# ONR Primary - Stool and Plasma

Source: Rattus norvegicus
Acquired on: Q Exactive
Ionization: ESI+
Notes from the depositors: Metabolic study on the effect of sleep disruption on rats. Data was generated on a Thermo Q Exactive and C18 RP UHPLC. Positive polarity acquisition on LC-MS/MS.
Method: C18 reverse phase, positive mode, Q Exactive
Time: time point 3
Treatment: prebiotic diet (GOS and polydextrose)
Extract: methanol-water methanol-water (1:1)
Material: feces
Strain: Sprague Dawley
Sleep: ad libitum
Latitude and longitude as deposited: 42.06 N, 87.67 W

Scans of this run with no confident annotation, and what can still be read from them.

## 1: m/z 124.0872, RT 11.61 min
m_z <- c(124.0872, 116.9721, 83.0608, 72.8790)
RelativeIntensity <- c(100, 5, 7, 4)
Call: The ion is C6H10N3+. A better scan would help confirm this.

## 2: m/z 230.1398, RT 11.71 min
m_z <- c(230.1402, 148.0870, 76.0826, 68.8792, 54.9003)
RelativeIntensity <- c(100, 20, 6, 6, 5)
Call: Tentative composition C12H16N5+.
Peak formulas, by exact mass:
- 230.1402 = precursor
- 148.0870 = C8H10N3+

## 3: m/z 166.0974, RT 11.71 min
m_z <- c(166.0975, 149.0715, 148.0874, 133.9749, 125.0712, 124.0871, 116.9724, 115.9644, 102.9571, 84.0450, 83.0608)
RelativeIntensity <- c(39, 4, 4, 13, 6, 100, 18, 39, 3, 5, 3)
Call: Ion C8H12N3O+, likely [M+H]+ of C8H11N3O; structure open. A better scan would help confirm this.
Peak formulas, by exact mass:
- 166.0975 = precursor
- 148.0874 = C8H10N3+
- 125.0712 = C6H9N2O+
- 124.0871 = C6H10N3+
- 84.0450 = C4H6NO+

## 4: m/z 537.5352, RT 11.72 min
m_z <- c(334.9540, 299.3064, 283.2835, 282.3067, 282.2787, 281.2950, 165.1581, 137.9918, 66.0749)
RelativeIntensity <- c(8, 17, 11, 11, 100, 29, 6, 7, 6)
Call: The ion is C34H69N2O2+.

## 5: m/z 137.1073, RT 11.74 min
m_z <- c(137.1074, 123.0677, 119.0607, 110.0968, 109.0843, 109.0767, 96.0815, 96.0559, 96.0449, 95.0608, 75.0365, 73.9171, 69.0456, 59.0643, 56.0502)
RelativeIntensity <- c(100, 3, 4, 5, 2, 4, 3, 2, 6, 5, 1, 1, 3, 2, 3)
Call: Tentative composition C8H13N2+.
Peak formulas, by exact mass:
- 137.1074 = precursor
- 110.0968 = C7H12N+
- 109.0767 = C6H9N2+
- 96.0815 = C6H10N+
- 95.0608 = C5H7N2+
- 69.0456 = C3H5N2+
- 56.0502 = C3H6N+

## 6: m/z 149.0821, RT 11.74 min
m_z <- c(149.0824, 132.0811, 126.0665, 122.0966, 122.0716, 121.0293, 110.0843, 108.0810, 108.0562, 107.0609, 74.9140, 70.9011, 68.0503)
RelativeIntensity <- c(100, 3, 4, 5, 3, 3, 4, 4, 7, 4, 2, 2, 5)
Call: The ion is C7H9N4+.

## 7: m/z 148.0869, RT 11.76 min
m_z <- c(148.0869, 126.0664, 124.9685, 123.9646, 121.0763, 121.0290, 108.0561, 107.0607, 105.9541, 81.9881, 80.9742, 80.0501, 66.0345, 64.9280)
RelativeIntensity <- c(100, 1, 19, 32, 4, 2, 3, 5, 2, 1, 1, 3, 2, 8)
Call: Tentative composition C8H10N3+. Possibly formed in the source.

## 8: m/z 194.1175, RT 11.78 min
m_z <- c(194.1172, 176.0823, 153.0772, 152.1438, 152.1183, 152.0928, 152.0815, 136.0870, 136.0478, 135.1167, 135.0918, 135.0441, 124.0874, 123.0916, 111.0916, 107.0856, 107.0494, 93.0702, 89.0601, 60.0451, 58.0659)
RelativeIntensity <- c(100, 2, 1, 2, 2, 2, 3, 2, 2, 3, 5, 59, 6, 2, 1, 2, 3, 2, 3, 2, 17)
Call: [M]+ of C11H16NO2; best candidate, uncertain: (4-carboxyphenyl)methyl-trimethylazanium, C[N+](C)(C)Cc1ccc(C(=O)O)cc1.
Peak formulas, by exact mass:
- 194.1172 = precursor
- 135.1167 = C10H15+
- 135.0441 = C8H7O2+
- 107.0494 = C7H7O+
- 58.0659 = C3H8N+
Chance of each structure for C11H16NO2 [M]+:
- (4-carboxyphenyl)methyl-trimethylazanium, C[N+](C)(C)Cc1ccc(C(=O)O)cc1, p=54%
- (3-carboxyphenyl)methyl-trimethylazanium, C[N+](C)(C)Cc1cccc(C(=O)O)c1, p=6%
- other, p=40%

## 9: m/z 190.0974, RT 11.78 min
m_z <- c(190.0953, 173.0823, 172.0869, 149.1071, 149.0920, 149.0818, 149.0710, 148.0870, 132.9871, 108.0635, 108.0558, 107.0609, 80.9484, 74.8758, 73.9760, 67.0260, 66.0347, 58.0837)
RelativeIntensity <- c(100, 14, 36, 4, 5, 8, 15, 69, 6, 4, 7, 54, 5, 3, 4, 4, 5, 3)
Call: Ranked ion formulas (unconfirmed): C10H12N3O+ 0.96. The first would be C10H11N3O as [M+H]+. If C10H12N3O+: fragments: 172.0869 C10H10N3+, 149.0710 C8H9N2O+, 148.0870 C8H10N3+, 108.0558 C5H6N3+, 107.0609 C6H7N2+, 66.0347 C4H4N+. Precursor loses H2O to 172.0869, C2H2O to 148.0870.

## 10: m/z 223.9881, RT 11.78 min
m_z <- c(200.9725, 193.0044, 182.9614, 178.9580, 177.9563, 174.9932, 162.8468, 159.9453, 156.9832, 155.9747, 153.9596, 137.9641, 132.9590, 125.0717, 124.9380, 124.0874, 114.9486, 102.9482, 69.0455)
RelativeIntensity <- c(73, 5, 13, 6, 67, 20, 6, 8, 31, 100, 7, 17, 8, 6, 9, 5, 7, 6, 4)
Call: Likely inorganic or metal-containing ion.

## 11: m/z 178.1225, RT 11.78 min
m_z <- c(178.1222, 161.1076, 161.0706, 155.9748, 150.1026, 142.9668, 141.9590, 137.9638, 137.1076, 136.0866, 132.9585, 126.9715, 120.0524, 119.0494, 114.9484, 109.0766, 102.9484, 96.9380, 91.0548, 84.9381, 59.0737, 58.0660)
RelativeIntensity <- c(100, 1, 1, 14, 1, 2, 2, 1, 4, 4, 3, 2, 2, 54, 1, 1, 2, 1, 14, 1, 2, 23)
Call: Ion C11H16NO+, likely [M]+ of C11H16NO; structure open.
Peak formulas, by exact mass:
- 178.1222 = precursor
- 119.0494 = C8H7O+
- 91.0548 = C7H7+
- 58.0660 = C3H8N+
Chance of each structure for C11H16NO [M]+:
- trimethyl(phenacyl)azanium, C[N+](C)(C)CC(=O)c1ccccc1, p=15%
- (2-formylphenyl)methyl-trimethylazanium, C[N+](C)(C)Cc1ccccc1C=O, p=13%
- (4-formylphenyl)methyl-trimethylazanium, C[N+](C)(C)Cc1ccc(C=O)cc1, p=4%
- other, p=68%

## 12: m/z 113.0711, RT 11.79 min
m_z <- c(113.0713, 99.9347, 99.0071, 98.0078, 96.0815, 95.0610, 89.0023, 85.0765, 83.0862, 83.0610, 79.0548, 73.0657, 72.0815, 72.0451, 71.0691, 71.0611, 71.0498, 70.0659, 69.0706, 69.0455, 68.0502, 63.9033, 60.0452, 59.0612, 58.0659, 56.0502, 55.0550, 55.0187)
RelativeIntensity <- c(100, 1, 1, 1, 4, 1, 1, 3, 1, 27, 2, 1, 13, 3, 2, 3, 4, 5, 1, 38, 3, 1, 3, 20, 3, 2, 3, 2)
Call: Ion C5H9N2O+, likely [M+H]+ of C5H8N2O; structure open.
Peak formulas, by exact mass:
- 113.0713 = precursor
- 85.0765 = C4H9N2+
- 83.0610 = C4H7N2+
- 72.0451 = C3H6NO+
- 71.0611 = C3H7N2+
- 70.0659 = C4H8N+
- 69.0455 = C3H5N2+
- 68.0502 = C4H6N+
- 60.0452 = C2H6NO+
- 59.0612 = C2H7N2+
- 58.0659 = C3H8N+
- 56.0502 = C3H6N+
- 55.0550 = C4H7+
- 55.0187 = C3H3O+
Chance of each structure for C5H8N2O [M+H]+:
- OCCn1ccnc1, p=17%
- other, p=83%

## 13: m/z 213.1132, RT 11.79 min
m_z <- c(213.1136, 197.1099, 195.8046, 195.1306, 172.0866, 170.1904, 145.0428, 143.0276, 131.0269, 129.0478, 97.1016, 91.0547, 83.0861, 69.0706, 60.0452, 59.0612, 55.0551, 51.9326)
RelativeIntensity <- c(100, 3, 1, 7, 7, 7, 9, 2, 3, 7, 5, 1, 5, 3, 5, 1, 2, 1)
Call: The ion is C12H13N4+. This ion alone may not settle the call.

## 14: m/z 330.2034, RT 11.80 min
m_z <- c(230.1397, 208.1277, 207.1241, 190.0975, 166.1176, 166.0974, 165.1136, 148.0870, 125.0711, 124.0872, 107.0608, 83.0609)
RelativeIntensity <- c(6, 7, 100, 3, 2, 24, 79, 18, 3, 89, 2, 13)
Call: Ranked ion formulas (unconfirmed): C16H24N7O+ 0.16. Low-mass fragments fit 166.0974 C8H12N3O+, 165.1136 C8H13N4+, 124.0872 C6H10N3+, 83.0609 C4H7N2+.

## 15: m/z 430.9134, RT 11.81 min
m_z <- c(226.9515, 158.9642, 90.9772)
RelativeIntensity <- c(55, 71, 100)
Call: Likely salt cluster ion: C6H6O12Na7+.
